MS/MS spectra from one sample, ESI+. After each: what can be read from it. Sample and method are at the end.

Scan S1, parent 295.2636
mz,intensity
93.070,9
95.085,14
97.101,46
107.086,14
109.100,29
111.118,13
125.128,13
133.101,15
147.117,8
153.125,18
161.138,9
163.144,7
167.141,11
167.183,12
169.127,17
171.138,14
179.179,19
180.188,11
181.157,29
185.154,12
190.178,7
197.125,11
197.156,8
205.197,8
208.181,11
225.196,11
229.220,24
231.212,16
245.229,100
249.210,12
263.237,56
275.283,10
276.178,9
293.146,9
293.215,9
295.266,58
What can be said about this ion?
Neutral losses: CH4O to 263.237. Fragments with one fitting formula: 111.118 C8H15+, 107.086 C8H11+, 97.101 C7H13+, 93.070 C7H9+. Retention 497 s.

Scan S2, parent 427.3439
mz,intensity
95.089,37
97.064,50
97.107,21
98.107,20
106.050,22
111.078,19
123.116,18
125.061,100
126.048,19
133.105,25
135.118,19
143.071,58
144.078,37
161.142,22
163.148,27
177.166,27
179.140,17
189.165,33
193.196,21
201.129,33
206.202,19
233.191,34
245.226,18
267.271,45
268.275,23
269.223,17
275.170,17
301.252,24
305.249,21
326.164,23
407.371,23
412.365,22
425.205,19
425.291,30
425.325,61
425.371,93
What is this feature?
Best ion formula, uncertain: C25H47O5+. This scan alone may not settle the call. Retention 497 s.

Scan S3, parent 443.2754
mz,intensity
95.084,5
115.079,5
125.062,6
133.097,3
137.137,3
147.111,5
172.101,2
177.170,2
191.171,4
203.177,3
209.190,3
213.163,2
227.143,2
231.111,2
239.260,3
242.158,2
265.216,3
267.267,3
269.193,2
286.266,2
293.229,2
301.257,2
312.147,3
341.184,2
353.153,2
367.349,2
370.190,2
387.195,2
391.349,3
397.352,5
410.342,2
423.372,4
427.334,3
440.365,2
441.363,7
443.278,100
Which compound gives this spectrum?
Best ion formula, uncertain: C25H40NaO5+. This ion alone may not settle the call. Retention 498 s.

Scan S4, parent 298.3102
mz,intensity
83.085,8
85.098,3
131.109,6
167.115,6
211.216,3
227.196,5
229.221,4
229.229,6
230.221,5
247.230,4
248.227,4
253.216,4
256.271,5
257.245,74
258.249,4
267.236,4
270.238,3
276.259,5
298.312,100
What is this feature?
Best ion formula, uncertain: C19H40NO+. Retention 499 s.

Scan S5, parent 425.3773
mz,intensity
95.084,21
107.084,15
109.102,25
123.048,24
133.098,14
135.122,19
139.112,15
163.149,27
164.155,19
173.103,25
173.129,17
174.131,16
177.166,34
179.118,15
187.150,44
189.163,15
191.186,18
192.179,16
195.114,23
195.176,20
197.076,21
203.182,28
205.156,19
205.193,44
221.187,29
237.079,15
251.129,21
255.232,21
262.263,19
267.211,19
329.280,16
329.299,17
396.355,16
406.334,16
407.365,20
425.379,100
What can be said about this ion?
Best ion formula, uncertain: C30H49O+. Some main peaks are unassigned, so the spectrum may be mixed. Retention 499 s.

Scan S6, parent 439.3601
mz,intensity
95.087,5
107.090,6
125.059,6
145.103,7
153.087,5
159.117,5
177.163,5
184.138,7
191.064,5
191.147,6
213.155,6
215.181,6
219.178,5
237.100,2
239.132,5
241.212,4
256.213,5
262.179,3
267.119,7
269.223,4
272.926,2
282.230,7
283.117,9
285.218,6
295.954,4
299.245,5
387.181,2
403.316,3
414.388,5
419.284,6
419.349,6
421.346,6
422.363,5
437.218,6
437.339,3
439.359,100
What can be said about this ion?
Best ion formula, uncertain: C30H47O2+. This scan alone may not settle the call. Retention 500 s.

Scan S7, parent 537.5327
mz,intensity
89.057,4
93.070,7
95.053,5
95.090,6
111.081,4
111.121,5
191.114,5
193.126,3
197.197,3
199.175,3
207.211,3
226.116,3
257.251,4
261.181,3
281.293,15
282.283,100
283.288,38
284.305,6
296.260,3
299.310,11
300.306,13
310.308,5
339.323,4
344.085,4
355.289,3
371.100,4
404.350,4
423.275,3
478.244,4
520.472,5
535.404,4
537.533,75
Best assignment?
Best ion formula, uncertain: C34H69N2O2+. This scan alone may not settle the call. Retention 502 s.

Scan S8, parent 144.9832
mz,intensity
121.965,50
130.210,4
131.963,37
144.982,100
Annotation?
Best ion formula, uncertain: C5H2N2NaS+. This scan alone may not settle the call. Retention 503 s.

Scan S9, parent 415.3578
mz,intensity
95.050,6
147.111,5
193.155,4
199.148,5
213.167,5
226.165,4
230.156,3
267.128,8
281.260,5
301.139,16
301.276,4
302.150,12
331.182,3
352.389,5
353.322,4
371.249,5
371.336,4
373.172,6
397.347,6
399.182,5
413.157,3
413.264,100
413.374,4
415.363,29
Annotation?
Best ion formula, uncertain: C28H47O2+. This scan alone may not settle the call. Some main peaks are unassigned, so the spectrum may be mixed. Retention 505 s.

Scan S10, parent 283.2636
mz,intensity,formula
81.071,5,C6H9+
93.068,2,
95.084,5,C7H11+
97.065,2,C6H9O+
97.101,4,C7H13+
107.087,5,
109.102,4,C8H13+
111.118,4,
121.101,8,C9H13+
123.118,4,
125.097,2,
125.133,2,
135.116,9,C10H15+
137.131,3,C10H17+
139.109,2,
139.149,2,C10H19+
143.108,2,
149.132,7,C11H17+
153.128,2,
153.164,3,C11H21+
157.125,2,
163.148,7,
167.145,2,
171.136,2,
177.165,3,
185.155,2,
219.212,32,C16H27+ (loss of C2H8O2)
220.213,6,
227.201,2,C14H27O2+ (loss of C4H8)
233.225,4,C17H29+ (loss of CH6O2)
237.222,56,C16H29O+ (loss of C2H6O)
238.226,8,
251.237,4,C17H31O+ (loss of CH4O)
281.246,2,
283.263,100,C18H35O2+ precursor
Identity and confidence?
Ion C18H35O2+, likely [M+H]+ of C18H34O2; structure open. Retention 505 s.

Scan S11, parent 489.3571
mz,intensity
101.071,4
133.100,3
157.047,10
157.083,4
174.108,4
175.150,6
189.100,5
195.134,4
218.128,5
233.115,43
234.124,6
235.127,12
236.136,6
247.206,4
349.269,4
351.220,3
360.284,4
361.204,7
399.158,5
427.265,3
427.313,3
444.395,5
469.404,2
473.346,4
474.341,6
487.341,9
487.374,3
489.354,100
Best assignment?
Best ion formula, uncertain: C30H49O5+. Retention 506 s.

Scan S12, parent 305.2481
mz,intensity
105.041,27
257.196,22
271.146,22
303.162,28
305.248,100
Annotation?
Best ion formula, uncertain: C20H33O2+. This scan alone may not settle the call. Retention 506 s.

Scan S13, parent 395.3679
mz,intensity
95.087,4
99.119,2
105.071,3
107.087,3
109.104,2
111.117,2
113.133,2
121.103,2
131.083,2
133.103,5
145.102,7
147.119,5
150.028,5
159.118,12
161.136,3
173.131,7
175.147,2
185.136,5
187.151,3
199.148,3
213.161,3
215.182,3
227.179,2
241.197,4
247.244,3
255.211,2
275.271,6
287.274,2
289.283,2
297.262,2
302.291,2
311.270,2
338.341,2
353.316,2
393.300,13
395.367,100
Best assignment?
Best ion formula, uncertain: C29H47+. This scan alone may not settle the call. Retention 507 s.

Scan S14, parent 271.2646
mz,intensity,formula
89.059,7,
103.071,4,
109.101,5,C8H13+
115.075,2,
125.060,4,
137.131,5,C10H17+
153.125,4,
163.149,4,
167.147,6,
171.142,4,
173.155,4,C10H21O2+ (loss of C7H14)
203.186,2,
205.189,7,
209.098,2,
209.188,5,
223.205,6,C15H27O+ (loss of C2H8O)
229.148,5,
231.121,4,
235.207,4,
243.233,53,C15H31O2+ (loss of C2H4)
244.235,12,
261.244,11,
262.247,4,
271.263,100,C17H35O2+ precursor
Best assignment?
Best ion formula, uncertain: C17H35O2+. Retention 508 s.
Chance of each structure for C17H34O2 [M+H]+: Ethyl pentadecanoate, CCCCCCCCCCCCCCC(=O)OCC 44%; something else 56%

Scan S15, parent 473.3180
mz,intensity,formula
91.052,3,
112.051,4,
149.065,13,
153.003,4,
159.080,6,
195.134,4,
213.151,4,
232.213,4,
249.068,50,
250.078,5,
251.045,5,
267.116,3,
295.259,4,
303.174,4,
304.920,4,
305.130,65,C17H22O3P+
305.318,3,
306.130,9,
307.112,4,
307.266,6,
361.194,100,C21H30O3P+
362.201,42,
363.172,4,
363.197,5,
395.200,4,
417.252,50,C25H38O3P+ (loss of C4H8)
417.366,5,
418.250,11,
419.267,6,
424.242,5,
456.348,4,
470.312,5,
471.221,5,
471.318,10,
471.353,7,
473.316,77,C29H46O3P+ precursor
Best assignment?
Ion C29H46O3P+, likely [M+H]+ of C29H45O3P; structure open. Retention 509 s.
Chance of each structure for C29H45O3P [M+H]+: CC(C)(C)c1ccc(OP(C)(=O)Oc2ccc(C(C)(C)C)cc2C(C)(C)C)c(C(C)(C)C)c1 25%; bis(2,4-ditert-butylphenyl) methyl phosphite, COP(Oc1ccc(C(C)(C)C)cc1C(C)(C)C)Oc1ccc(C(C)(C)C)cc1C(C)(C)C 14%; Cc1cc(C(C)(C)C)c(OP(O)Oc2ccc(C(C)(C)C)cc2C(C)(C)C)c(C(C)(C)C)c1 11%; something else 50%

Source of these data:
Source: Homo sapiens
Mass spectrometer: maXis
Preparation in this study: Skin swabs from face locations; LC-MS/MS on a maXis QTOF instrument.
This injection: time: day 1, 0 hours after first use; treatment: Colgate facial cleanser; material: facial skin swab
Study: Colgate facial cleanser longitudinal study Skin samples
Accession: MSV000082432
